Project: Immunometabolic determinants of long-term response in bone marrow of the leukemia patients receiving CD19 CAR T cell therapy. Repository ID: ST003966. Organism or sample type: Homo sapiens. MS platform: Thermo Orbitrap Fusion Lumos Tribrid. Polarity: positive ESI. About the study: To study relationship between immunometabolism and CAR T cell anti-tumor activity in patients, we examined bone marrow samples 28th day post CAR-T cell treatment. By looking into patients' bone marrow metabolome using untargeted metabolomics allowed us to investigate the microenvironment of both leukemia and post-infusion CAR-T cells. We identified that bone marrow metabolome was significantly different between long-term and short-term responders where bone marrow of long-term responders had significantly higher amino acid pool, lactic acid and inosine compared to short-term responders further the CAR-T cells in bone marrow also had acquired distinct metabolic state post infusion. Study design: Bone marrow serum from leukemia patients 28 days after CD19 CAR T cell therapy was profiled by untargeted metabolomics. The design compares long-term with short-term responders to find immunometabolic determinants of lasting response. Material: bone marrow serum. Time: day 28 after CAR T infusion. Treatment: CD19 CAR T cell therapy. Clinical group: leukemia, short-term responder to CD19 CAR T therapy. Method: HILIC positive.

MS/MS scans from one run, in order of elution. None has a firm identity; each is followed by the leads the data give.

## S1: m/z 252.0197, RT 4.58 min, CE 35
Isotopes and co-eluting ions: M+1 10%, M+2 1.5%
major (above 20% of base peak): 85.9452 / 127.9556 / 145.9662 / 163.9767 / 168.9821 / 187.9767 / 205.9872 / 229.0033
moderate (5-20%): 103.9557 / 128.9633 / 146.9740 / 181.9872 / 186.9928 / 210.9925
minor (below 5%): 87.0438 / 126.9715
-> Likely inorganic or metal-containing ion.

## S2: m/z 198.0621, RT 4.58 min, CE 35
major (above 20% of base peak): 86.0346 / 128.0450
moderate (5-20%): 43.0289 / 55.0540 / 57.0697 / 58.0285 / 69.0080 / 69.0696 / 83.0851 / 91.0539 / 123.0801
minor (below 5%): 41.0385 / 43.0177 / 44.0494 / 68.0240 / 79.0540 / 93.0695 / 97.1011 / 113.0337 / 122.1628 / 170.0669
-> Best ion formula, uncertain: C6H8N5O3+. This spectrum alone may not be enough to confirm it.
Annotated peaks: 41.0385: C3H5+; 58.0285: C2H4NO+; 69.0080: C2HN2O+; 113.0337: C4H5N2O2+ (loss of C2H3N3O); 128.0450: C4H6N3O2+ (loss of C2H2N2O); 170.0669: C5H8N5O2+ (loss of CO)
Possible structures for C6H7N5O3 [M+H]+ (probability): 0.06 CN1C(=O)NC(=O)C12N=C(N)NC2=O; 0.05 CN1C(=O)NC2=NNC=NC2(O)C1=O; 0.89 none of these

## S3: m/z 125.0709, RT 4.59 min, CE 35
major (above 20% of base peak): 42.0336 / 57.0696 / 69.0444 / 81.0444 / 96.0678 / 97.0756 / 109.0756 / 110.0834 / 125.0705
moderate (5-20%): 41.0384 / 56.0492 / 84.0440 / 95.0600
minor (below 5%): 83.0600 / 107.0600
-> C6H9N2O+; most likely C6H8N2O as [M+H]+. No structure assigned. This scan alone may not settle the call. The spectrum may be mixed.
Annotated peaks: 41.0384: C3H5+ (loss of C3H4N2O); 42.0336: C2H4N+ (loss of C4H5NO); 56.0492: C3H6N+ (loss of C3H3NO); 57.0696: C4H9+ (loss of C2N2O); 69.0444: C3H5N2+ (loss of C3H4O); 81.0444: C4H5N2+ (loss of C2H4O); 84.0440: C4H6NO+ (loss of C2H3N); 95.0600: C5H7N2+ (loss of CH2O); 97.0756: C5H9N2+ (loss of CO); 125.0705: C6H9N2O+ precursor
Possible structures (probability): 0.08 Cn1cnc(CC=O)c1 as [M+H]+; 0.06 1-(1H-imidazol-3-ium-3-yl)propan-2-one, CC(=O)C[n+]1cc[nH]c1 as [M+H]+; 0.86 none of these

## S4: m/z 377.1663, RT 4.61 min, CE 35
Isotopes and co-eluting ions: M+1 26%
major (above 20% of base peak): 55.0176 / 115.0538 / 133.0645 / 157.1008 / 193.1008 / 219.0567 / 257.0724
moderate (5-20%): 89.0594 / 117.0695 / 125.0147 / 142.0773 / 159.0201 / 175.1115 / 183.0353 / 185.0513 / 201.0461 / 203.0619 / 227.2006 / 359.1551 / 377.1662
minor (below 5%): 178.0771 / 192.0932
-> Best ion formula, uncertain: C24H26O2P+.

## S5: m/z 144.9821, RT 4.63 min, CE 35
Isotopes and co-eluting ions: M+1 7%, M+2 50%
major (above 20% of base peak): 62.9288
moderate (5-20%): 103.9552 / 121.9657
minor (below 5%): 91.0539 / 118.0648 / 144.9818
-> Likely inorganic or metal-containing ion.

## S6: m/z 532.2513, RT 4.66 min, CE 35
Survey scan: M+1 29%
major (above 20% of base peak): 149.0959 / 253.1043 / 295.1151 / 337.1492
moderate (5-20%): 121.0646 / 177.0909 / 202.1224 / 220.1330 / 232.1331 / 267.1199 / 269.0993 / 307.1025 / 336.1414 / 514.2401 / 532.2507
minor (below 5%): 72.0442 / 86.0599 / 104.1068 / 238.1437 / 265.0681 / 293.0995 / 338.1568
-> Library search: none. Tentative formulas, best first: C26H39NNaO9+, score 0.81. The first would be C26H39NO9 as [M+Na]+. Assuming C26H39NNaO9+: assigned ions: 514.2401 C26H37NNaO8+, 338.1568 C15H25NNaO6+, 336.1414 C15H23NNaO6+, 295.1151 C13H20NaO6+, 293.0995 C13H18NaO6+, 269.0993 C11H18NaO6+, 267.1199 C12H20NaO5+, 265.0681 C11H14NaO6+, 253.1043 C11H18NaO5+, 238.1437 C13H20NO3+, 232.1331 C14H18NO2+, 220.1330 C13H18NO2+, 202.1224 C13H16NO+, 177.0909 C11H13O2+, 149.0959 C10H13O+, 121.0646 C8H9O+, 104.1068 C5H14NO+, 86.0599 C4H8NO+. Mass differences fit H2O to 514.2401.

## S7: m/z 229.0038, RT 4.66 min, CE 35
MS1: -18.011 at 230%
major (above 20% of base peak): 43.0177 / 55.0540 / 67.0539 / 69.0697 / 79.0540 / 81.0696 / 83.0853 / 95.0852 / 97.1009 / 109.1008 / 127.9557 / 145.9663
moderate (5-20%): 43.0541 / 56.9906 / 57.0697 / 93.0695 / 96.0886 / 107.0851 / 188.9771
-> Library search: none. No confident formula.

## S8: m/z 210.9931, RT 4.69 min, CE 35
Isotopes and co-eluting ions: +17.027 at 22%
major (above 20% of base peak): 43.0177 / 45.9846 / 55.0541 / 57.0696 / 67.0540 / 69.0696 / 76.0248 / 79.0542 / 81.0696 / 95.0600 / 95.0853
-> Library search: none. No confident formula.

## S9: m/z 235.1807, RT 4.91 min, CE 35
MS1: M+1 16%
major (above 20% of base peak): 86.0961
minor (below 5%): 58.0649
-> C14H23N2O+; most likely C14H22N2O as [M+H]+. No structure assigned.
Annotated peaks: 86.0961: C5H12N+

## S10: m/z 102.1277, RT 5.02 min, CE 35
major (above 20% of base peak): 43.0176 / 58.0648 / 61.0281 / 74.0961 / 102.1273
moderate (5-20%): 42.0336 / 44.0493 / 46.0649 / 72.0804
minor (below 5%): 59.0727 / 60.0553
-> C6H16N+; most likely C6H15N as [M+H]+. No structure assigned.

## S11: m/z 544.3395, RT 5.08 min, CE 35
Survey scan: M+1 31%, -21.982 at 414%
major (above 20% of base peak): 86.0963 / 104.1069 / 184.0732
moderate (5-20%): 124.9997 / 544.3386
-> A weak lead: LPC 20:4, C28H50NO7P, [M+H]+.
Annotated peaks: 86.0963: C5H12N+; 104.1069: C5H14NO+; 124.9997: C2H6O4P+; 184.0732: C5H15NO4P+; 544.3386: C28H51NO7P+ precursor

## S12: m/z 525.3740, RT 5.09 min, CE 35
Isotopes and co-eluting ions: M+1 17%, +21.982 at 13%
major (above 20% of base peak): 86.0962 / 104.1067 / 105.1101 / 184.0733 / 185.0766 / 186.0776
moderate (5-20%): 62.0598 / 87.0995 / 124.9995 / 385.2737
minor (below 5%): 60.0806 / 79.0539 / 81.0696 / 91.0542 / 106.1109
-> Ion formula C26H55NO7P+; adduct and structure open. Class: Glycerophospholipids. The selected precursor is its M+1 isotope peak.

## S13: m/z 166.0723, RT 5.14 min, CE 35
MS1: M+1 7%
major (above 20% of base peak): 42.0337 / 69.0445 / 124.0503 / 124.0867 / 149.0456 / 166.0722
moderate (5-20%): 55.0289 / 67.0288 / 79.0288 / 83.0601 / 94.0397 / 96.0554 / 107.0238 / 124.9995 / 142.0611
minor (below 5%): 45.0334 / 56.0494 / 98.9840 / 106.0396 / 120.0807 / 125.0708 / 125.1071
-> Tentatively 7-MeG, Cn1cnc2nc(N)nc(O)c21 (C6H7N5O, [M+H]+). Class: Imidazopyrimidines.
Annotated peaks: 42.0337: C2H4N+; 45.0334: C2H5O+; 55.0289: C2H3N2+; 56.0494: C3H6N+; 67.0288: C3H3N2+ (loss of C3H5N3O); 69.0445: C3H5N2+ (loss of C3H3N3O); 79.0288: C4H3N2+ (loss of C2H5N3O); 83.0601: C4H7N2+ (loss of C2HN3O); 94.0397: C4H4N3+ (loss of C2H4N2O); 96.0554: C4H6N3+ (loss of C2H2N2O); 106.0396: C5H4N3+ (loss of CH4N2O); 107.0238: C5H3N2O+ (loss of CH5N3); 124.0503: C5H6N3O+ (loss of CH2N2); 149.0456: C6H5N4O+ (loss of NH3); 166.0722: C6H8N5O+ precursor
Possible structures for C6H7N5O [M+H]+ (probability): 0.52 7-MeG, Cn1cnc2nc(N)nc(O)c21; 0.17 9-Methylguanine, Cn1cnc2c(O)nc(N)nc21; 0.03 8-amino-6-methyl-1,7-dihydropurin-2-one, Cc1[nH]c(=O)nc2nc(N)[nH]c12; 0.28 none of these

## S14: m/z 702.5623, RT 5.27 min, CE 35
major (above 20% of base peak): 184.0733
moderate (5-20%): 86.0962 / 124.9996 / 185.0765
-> Probably SM 34:2;O2, C39H77N2O6P, as [M+H]+. The selected precursor is its M+1 isotope peak.

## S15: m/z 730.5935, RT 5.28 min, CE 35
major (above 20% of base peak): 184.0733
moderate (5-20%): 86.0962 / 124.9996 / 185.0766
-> Lipid SM 36:2;O2 (C41H81N2O6P, [M+H]+); chains and positions are not fixed. The selected precursor is its M+1 isotope peak.

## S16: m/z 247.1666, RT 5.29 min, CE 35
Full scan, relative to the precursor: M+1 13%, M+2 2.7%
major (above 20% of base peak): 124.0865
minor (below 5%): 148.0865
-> Best ion formula, uncertain: C12H19N6+.
Annotated peaks: 124.0865: C6H10N3+

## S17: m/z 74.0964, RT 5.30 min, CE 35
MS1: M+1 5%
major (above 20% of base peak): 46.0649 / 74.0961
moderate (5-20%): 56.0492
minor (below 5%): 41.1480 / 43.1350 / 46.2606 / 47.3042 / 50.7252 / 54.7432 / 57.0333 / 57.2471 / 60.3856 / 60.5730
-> Ion formula C4H12N+; adduct and structure open. Class: Organonitrogen compounds.
Annotated peaks: 46.0649: C2H8N+ (loss of C2H4); 74.0961: C4H12N+ precursor

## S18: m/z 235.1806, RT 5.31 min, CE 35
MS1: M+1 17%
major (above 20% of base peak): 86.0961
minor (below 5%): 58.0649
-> C14H23N2O+; most likely C14H22N2O as [M+H]+. No structure assigned.
Annotated peaks: 86.0961: C5H12N+

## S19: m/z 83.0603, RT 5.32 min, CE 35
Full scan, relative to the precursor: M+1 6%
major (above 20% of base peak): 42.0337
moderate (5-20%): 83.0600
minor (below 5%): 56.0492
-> Ion formula C4H7N2+; adduct and structure open. May be an in-source fragment.
Annotated peaks: 42.0337: C2H4N+ (loss of C2H3N); 56.0492: C3H6N+ (loss of HCN); 83.0600: C4H7N2+ precursor

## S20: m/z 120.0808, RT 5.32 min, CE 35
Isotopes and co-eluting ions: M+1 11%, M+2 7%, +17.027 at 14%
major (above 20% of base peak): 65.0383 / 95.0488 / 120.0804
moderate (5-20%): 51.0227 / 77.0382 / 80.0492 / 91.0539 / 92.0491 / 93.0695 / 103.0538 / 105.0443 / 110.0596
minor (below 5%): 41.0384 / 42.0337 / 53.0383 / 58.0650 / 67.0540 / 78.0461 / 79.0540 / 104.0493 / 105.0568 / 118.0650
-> Ion formula C8H10N+; adduct and structure open. Class: Pyridines and derivatives. This scan alone may not settle the call.
Annotated peaks: 41.0384: C3H5+ (loss of C5H5N); 42.0337: C2H4N+ (loss of C6H6); 51.0227: C4H3+ (loss of C4H7N); 53.0383: C4H5+ (loss of C4H5N); 65.0383: C5H5+ (loss of C3H5N); 67.0540: C5H7+ (loss of C3H3N); 77.0382: C6H5+ (loss of C2H5N); 79.0540: C6H7+ (loss of C2H3N); 80.0492: C5H6N+ (loss of C3H4); 91.0539: C7H7+ (loss of CH3N); 92.0491: C6H6N+ (loss of C2H4); 93.0695: C7H9+ (loss of HCN); 103.0538: C8H7+ (loss of NH3); 104.0493: C7H6N+ (loss of CH4); 120.0804: C8H10N+ precursor

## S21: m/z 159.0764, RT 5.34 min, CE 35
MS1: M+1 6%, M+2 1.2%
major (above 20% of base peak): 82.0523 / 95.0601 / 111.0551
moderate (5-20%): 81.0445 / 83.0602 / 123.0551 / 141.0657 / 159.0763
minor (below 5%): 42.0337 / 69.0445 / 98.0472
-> Tentatively 1-(1H-imidazol-4-yl)propane-1,2,3-triol, OCC(O)C(O)c1c[nH]cn1 (C6H10N2O3, [M+H]+). Class: Azoles.
Annotated peaks: 42.0337: C2H4N+; 81.0445: C4H5N2+ (loss of C2H6O3); 83.0602: C4H7N2+ (loss of C2H4O3); 95.0601: C5H7N2+ (loss of CH2O2 + H2O); 111.0551: C5H7N2O+ (loss of CH4O2); 123.0551: C6H7N2O+ (loss of 2 H2O); 141.0657: C6H9N2O2+ (loss of H2O); 159.0763: C6H11N2O3+ precursor
Possible structures for C6H10N2O3 [M+H]+ (probability): 0.67 1-(1H-imidazol-4-yl)propane-1,2,3-triol, OCC(O)C(O)c1c[nH]cn1; 0.03 1-(1H-imidazol-2-yl)propane-1,2,3-triol, OCC(O)C(O)c1ncc[nH]1; 0.30 none of these

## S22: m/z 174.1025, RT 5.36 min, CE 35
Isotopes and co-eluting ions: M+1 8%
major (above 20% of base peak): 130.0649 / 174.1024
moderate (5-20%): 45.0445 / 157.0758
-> Tentatively 2-(1H-indol-3-yl)ethanimidamide, N=C(N)Cc1c[nH]c2ccccc12 (C10H11N3, [M+H]+). Class: Indoles and derivatives.
Annotated peaks: 130.0649: C9H8N+ (loss of CH4N2); 157.0758: C10H9N2+ (loss of NH3); 174.1024: C10H12N3+ precursor
Possible structures for C10H11N3 [M+H]+ (probability): 0.70 2-(1H-indol-3-yl)ethanimidamide, N=C(N)Cc1c[nH]c2ccccc12; 0.05 1,2-dihydroisoquinoline-1-carboximidamide, N=C(N)C1NC=Cc2ccccc21; 0.25 none of these
